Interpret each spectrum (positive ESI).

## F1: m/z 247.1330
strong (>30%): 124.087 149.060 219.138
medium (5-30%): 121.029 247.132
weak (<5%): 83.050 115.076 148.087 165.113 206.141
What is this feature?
Composition C15H19O3+; not identified further. This scan alone may not settle the call. (p = 0.98). Retention time: 517 s.
Peak formulas, by exact mass: 83.050 C5H7O+ | 121.029 C7H5O2+ | 149.060 C9H9O2+ | 219.138 C14H19O2+ | 247.132 C15H19O3+ (precursor)

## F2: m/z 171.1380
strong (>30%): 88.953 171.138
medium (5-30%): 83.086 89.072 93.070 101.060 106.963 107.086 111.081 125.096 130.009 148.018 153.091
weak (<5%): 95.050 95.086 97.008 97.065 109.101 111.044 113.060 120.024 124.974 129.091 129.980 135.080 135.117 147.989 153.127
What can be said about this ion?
Likely formula C10H18O2 ([M+H]+, ion C10H19O2+). Retention time: 517 s.

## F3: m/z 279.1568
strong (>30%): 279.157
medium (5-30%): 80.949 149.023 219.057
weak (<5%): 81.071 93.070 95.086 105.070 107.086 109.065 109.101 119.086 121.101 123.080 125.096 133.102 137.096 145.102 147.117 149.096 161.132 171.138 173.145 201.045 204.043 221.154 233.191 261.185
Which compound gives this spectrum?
Composition C14H24NaO4+; not identified further. Another ion of the same compound would help confirm this. Retention time: 517 s.

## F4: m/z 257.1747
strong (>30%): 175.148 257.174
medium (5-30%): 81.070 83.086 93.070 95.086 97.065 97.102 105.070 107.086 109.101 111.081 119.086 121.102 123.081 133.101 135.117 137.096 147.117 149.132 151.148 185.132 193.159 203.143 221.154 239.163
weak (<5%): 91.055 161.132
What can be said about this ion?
A weak lead: FA 14:2;O2, C14H24O4, [M+H]+. (p = 0.66). Retention time: 519 s.
Peak formulas, by exact mass: 81.070 C6H9+ | 83.086 C6H11+ | 91.055 C7H7+ | 93.070 C7H9+ | 95.086 C7H11+ | 97.065 C6H9O+ | 97.102 C7H13+ | 105.070 C8H9+ | 107.086 C8H11+ | 109.101 C8H13+ | 111.081 C7H11O+ | 119.086 C9H11+ | 121.102 C9H13+ | 123.081 C8H11O+ | 133.101 C10H13+ | 135.117 C10H15+ | 137.096 C9H13O+ | 147.117 C11H15+ | 149.132 C11H17+ | 151.148 C11H19+ | 161.132 C12H17+ | 175.148 C13H19+ | 185.132 C14H17+ | 193.159 C13H21O+ | 203.143 C14H19O+ | 221.154 C14H21O2+ | 257.174 C14H25O4+ (precursor)

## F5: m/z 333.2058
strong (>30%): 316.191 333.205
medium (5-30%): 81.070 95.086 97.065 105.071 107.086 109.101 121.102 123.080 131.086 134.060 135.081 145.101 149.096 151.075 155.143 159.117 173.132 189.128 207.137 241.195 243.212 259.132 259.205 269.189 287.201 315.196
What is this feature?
Likely formula C20H28O4 ([M+H]+, ion C20H29O4+). (p = 0.81). Retention time: 520 s.
Peak formulas, by exact mass: 81.070 C6H9+ | 95.086 C7H11+ | 97.065 C6H9O+ | 105.071 C8H9+ | 107.086 C8H11+ | 109.101 C8H13+ | 121.102 C9H13+ | 123.080 C8H11O+ | 131.086 C10H11+ | 135.081 C9H11O+ | 145.101 C11H13+ | 149.096 C10H13O+ | 151.075 C9H11O2+ | 155.143 C10H19O+ | 159.117 C12H15+ | 173.132 C13H17+ | 189.128 C13H17O+ | 243.212 C18H27+ | 287.201 C19H27O2+ | 315.196 C20H27O3+ | 333.205 C20H29O4+ (precursor)

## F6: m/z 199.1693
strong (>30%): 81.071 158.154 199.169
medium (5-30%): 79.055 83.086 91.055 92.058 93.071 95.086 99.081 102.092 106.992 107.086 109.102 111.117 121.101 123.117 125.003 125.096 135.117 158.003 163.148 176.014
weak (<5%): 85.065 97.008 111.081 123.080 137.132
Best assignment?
Likely formula C12H22O2 ([M+H]+, ion C12H23O2+). (p = 0.78). Retention time: 521 s.
Peak formulas, by exact mass: 79.055 C6H7+ | 81.071 C6H9+ | 83.086 C6H11+ | 85.065 C5H9O+ | 91.055 C7H7+ | 93.071 C7H9+ | 95.086 C7H11+ | 99.081 C6H11O+ | 107.086 C8H11+ | 109.102 C8H13+ | 111.117 C8H15+ | 121.101 C9H13+ | 123.117 C9H15+ | 125.096 C8H13O+ | 135.117 C10H15+ | 163.148 C12H19+ | 199.169 C12H23O2+ (precursor)

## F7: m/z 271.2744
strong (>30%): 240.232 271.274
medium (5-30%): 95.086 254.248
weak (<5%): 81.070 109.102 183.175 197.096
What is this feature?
[M+H]+ of C16H34N2O; a weak lead is N-[3-(methylamino)propyl]dodecanamide, CCCCCCCCCCCC(=O)NCCCNC or something close to it. (p = 0.67). Retention time: 521 s.
Peak formulas, by exact mass: 95.086 C7H11+ | 240.232 C15H30NO+ | 254.248 C16H32NO+ | 271.274 C16H35N2O+ (precursor)
Ranked candidates for C16H34N2O [M+H]+: N-[3-(methylamino)propyl]dodecanamide, CCCCCCCCCCCC(=O)NCCCNC 67% | something else 33%

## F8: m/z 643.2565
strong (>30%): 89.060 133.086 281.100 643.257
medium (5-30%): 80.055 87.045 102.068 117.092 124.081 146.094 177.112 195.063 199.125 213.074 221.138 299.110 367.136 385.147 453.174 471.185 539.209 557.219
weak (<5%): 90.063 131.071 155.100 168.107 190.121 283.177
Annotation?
[M+Na]+ of C28H44O15, probably CC(O)CC(=O)OC(C)CC(=O)OC(C)CC(=O)OC(C)CC(=O)OC(C)CC(=O)OC(C)CC(=O)OC(C)CC(=O)O. Another ion of the same compound would help confirm this. (p = 0.70). Retention time: 528 s.
Peak formulas, by exact mass: 87.045 C4H7O2+ | 89.060 C4H9O2+ | 117.092 C6H13O2+ | 131.071 C6H11O3+ | 133.086 C6H13O3+ | 177.112 C8H17O4+ | 195.063 C8H12NaO4+ | 213.074 C8H14NaO5+ | 221.138 C10H21O5+ | 281.100 C12H18NaO6+ | 385.147 C16H26NaO9+ | 453.174 C20H30NaO10+ | 471.185 C20H32NaO11+ | 643.257 C28H44NaO15+ (precursor)

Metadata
Organism or sample type: Pseudo-nitzschia delicatissima
Acquired on: Q Exactive
Study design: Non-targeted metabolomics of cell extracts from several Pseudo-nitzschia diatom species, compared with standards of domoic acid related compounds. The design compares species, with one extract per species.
Method: Q Exactive, positive mode, top5 DDA
Material: cell extract
Extract: 20% methanol
Data set: Pseudonitzschia Cell Extracts 191228
